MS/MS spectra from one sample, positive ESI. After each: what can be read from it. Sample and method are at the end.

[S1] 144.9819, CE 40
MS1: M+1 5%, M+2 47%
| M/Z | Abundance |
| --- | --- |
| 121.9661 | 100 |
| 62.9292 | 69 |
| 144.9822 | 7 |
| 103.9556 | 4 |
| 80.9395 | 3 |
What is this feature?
Reads as inorganic or metal-containing ion. Retention 13.8 min.

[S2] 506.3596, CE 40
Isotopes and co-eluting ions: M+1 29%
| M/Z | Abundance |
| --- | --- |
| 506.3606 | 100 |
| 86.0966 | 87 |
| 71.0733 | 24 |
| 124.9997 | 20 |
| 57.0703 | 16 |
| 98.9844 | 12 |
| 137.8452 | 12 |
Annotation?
Best ion formula, uncertain: C26H53NO6P+. Retention 14.1 min.
Peak assignments: 57.0703 C4H9+; 86.0966 C5H12N+; 98.9844 H4O4P+; 124.9997 C2H6O4P+; 506.3606 precursor

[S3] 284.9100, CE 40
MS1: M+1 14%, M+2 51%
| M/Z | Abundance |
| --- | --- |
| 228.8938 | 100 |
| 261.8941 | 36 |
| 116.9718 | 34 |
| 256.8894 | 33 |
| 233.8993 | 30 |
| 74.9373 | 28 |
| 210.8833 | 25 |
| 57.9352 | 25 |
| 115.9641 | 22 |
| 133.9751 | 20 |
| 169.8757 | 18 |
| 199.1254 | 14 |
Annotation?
Reads as inorganic or metal-containing ion. Retention 14.2 min.

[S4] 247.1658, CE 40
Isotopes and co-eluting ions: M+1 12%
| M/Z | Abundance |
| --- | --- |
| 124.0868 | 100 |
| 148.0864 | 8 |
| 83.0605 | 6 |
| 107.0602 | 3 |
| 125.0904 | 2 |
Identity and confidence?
Best ion formula, uncertain: C12H19N6+. Retention 14.1 min.
Peak assignments: 83.0605 C4H7N2+; 124.0868 C6H10N3+; 148.0864 C8H10N3+

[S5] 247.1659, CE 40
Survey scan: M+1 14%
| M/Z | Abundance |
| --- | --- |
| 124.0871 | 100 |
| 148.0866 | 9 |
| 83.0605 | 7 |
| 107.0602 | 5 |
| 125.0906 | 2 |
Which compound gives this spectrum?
Best ion formula, uncertain: C12H19N6+. Retention 13.9 min.
Peak assignments: 83.0605 C4H7N2+; 107.0602 C6H7N2+; 124.0871 C6H10N3+; 148.0866 C8H10N3+

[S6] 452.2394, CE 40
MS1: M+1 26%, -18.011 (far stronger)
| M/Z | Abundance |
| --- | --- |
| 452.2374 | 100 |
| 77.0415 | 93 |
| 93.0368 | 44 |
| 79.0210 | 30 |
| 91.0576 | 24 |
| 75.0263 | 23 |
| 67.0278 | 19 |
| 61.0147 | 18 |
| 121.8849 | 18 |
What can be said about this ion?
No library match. Tentative formulas, best first: C23H38N3O2S2+, score 0.26. Retention 14.2 min.

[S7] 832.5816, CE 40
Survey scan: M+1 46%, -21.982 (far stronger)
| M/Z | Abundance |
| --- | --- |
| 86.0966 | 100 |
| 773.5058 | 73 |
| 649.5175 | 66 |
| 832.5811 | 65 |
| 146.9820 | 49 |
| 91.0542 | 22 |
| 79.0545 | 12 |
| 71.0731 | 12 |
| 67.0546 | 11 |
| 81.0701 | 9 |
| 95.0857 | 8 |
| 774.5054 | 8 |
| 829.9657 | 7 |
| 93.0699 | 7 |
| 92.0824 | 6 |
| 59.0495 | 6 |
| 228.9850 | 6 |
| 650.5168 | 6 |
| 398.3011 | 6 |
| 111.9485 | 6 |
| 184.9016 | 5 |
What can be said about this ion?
C46H84NNaO8P+; most likely C46H84NO8P as [M+Na]+. No structure assigned. Likely class: Glycerophospholipids. This scan alone may not settle the call. Retention 14.1 min.
Peak assignments: 59.0495 C3H7O+; 67.0546 C5H7+; 79.0545 C6H7+; 81.0701 C6H9+; 86.0966 C5H12N+; 91.0542 C7H7+; 93.0699 C7H9+; 95.0857 C7H11+; 146.9820 C2H5NaO4P+; 774.5054 C42H74NNaO8P+; 832.5811 precursor

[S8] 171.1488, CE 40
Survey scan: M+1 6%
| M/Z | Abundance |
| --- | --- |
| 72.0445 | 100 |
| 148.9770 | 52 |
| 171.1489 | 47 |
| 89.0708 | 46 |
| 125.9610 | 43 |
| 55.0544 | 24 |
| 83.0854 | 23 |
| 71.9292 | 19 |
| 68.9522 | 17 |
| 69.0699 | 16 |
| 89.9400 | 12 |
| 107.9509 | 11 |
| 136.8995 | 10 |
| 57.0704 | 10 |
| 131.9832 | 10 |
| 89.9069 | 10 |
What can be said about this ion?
[M+H]+ of C9H18N2O; best candidate, uncertain: 3-Cyclohexyl-1,1-dimethylurea, CN(C)C(=O)NC1CCCCC1. Retention 14.2 min.
Peak assignments: 55.0544 C4H7+; 57.0704 C4H9+; 69.0699 C5H9+; 72.0445 C3H6NO+; 83.0854 C6H11+; 89.0708 C3H9N2O+; 171.1489 precursor
Possible structures for C9H18N2O [M+H]+ (probability): 3-Cyclohexyl-1,1-dimethylurea, CN(C)C(=O)NC1CCCCC1 53%; not listed 47%

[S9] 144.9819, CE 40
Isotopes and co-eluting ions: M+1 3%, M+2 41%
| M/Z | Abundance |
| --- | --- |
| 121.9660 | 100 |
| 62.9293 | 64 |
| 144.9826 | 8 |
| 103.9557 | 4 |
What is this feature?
Reads as inorganic or metal-containing ion. Retention 14.2 min.

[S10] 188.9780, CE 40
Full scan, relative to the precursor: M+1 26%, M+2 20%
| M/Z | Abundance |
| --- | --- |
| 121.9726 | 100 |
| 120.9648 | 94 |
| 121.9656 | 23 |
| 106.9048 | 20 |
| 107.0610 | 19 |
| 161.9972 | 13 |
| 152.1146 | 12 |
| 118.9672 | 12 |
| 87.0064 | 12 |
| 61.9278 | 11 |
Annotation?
Reads as inorganic or metal-containing ion. Retention 14.1 min.

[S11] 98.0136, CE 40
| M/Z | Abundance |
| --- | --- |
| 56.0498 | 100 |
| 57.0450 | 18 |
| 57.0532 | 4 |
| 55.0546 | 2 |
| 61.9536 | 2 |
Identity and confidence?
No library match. Formula: undetermined. The spectrum may be mixed. Retention 14.1 min.

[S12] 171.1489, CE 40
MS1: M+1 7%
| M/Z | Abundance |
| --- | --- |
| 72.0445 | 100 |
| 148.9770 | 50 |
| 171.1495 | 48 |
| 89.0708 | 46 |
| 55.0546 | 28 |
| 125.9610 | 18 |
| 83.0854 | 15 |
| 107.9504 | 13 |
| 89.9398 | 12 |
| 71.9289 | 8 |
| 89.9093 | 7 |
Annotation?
[M+H]+ of C9H18N2O; a weak lead is 3-Cyclohexyl-1,1-dimethylurea, CN(C)C(=O)NC1CCCCC1 or something close to it. Retention 14.0 min.
Peak assignments: 55.0546 C4H7+; 72.0445 C3H6NO+; 83.0854 C6H11+; 89.0708 C3H9N2O+; 171.1495 precursor
Possible structures for C9H18N2O [M+H]+ (probability): 3-Cyclohexyl-1,1-dimethylurea, CN(C)C(=O)NC1CCCCC1 42%; not listed 58%

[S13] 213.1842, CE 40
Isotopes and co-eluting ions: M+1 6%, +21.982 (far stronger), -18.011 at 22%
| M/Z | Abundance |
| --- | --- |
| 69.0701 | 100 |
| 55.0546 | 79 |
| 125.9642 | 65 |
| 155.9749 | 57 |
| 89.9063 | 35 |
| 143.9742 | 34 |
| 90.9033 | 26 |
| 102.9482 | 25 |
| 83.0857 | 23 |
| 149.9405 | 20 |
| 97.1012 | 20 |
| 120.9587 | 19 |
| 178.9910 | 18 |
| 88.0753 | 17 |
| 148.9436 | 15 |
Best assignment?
Composition C13H25O2+; not identified further. This scan alone may not settle the call. Some main peaks are unassigned, so the spectrum may be mixed. Retention 14.2 min.

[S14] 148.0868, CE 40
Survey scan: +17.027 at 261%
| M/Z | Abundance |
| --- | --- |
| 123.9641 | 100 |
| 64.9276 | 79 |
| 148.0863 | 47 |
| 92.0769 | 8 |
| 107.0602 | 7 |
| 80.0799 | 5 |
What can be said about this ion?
Reads as inorganic or metal-containing ion. Retention 14.0 min.

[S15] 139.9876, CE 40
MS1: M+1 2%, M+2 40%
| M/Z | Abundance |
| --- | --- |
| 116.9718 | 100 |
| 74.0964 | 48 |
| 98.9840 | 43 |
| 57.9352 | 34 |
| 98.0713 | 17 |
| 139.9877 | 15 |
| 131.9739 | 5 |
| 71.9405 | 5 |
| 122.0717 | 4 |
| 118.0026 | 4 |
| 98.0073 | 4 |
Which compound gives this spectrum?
Reads as inorganic or metal-containing ion. Retention 14.1 min.

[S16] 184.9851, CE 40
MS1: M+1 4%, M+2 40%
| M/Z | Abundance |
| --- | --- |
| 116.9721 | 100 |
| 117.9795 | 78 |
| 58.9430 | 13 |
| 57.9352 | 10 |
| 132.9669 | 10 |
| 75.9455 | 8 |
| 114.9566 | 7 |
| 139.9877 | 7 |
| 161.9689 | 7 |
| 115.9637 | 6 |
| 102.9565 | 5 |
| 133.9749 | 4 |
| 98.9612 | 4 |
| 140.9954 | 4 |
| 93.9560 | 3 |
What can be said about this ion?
Reads as inorganic or metal-containing ion. Retention 14.0 min.

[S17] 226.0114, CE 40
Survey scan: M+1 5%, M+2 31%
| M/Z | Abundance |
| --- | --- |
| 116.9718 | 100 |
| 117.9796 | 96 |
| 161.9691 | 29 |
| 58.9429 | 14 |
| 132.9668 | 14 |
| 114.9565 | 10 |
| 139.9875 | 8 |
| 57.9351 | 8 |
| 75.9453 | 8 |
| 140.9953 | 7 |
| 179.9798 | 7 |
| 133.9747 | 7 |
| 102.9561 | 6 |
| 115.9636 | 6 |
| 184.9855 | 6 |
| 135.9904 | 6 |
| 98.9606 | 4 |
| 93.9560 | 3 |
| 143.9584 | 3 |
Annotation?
Reads as inorganic or metal-containing ion. Retention 13.9 min.

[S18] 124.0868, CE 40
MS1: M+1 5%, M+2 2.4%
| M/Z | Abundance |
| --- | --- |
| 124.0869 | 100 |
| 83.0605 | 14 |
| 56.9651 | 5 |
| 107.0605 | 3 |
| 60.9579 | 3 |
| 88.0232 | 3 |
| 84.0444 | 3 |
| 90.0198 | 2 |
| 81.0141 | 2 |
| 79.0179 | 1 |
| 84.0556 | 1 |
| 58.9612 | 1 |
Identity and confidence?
Composition C6H10N3+; not identified further. Retention 14.1 min.

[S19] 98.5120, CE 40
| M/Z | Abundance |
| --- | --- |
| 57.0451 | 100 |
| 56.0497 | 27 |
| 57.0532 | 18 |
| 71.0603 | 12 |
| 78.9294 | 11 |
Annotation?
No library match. Formula: undetermined. Retention 14.2 min.

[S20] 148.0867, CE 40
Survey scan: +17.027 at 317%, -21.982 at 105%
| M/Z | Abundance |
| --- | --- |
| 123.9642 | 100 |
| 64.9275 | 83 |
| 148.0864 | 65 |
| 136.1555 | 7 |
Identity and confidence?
Best ion formula, uncertain: C8H10N3+. This scan alone may not settle the call. Some main peaks are unassigned, so the spectrum may be mixed. Retention 14.2 min.

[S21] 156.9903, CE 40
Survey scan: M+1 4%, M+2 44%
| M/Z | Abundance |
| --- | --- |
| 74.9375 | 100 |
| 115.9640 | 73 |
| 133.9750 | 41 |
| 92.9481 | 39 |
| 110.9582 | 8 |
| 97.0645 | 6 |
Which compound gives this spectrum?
Reads as inorganic or metal-containing ion. Retention 13.9 min.

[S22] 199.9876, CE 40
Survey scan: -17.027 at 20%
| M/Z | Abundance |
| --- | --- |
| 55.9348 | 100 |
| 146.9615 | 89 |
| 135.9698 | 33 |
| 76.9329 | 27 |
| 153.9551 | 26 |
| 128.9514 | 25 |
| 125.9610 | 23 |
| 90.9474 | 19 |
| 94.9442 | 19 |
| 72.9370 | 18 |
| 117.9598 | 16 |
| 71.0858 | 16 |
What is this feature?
Reads as inorganic or metal-containing ion. Retention 14.1 min.

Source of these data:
Organism: Canis lupus familiaris
Instrument: Thermo Q Exactive Orbitrap
Sample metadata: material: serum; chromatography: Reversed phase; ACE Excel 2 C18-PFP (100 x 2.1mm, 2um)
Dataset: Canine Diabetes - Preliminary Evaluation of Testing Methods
